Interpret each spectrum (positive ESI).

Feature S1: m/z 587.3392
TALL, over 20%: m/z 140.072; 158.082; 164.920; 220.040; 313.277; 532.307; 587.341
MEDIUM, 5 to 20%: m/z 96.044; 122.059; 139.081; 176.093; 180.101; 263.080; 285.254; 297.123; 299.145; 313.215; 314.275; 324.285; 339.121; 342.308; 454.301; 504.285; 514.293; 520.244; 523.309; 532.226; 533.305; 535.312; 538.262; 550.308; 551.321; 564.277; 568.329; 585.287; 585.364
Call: Best ion formula, uncertain: C26H47N6O9+. This spectrum alone may not be enough to confirm it. Elutes at 348 s.
Peaks:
- 587.341 C26H47N6O9+ (precursor)
- 551.321 C26H43N6O7+
- 535.312 C22H43N6O9+
- 504.285 C25H38N5O6+
- 339.121 C15H19N2O7+
- 297.123 C17H17N2O3+
- 285.254 C16H33N2O2+
- 158.082 C7H12NO3+
- 140.072 C7H10NO2+
- 96.044 C5H6NO+

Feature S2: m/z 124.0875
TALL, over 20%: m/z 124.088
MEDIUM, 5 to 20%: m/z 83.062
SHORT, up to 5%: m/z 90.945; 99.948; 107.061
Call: Best ion formula, uncertain: C6H10N3+. This scan alone may not settle the call. Elutes at 349 s.

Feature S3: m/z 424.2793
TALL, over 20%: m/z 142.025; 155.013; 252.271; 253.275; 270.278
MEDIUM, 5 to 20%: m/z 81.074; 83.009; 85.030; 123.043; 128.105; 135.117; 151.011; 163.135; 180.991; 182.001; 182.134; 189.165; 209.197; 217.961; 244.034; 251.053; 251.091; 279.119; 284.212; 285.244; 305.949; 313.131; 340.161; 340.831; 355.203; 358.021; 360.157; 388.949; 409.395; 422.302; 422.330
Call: Best ion formula, uncertain: C20H43NO6P+. This scan alone may not settle the call. Elutes at 350 s.

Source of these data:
Organism: Homo sapiens
Instrument: impact
Study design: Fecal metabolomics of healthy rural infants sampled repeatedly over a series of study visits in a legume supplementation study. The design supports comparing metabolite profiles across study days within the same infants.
Sample: method: C18 reverse phase, ESI positive, Maxis Impact HD; extract: ethanol-water (9:1); material: feces; time: day 12; clinical group: healthy
Project: Malawi Legume Study
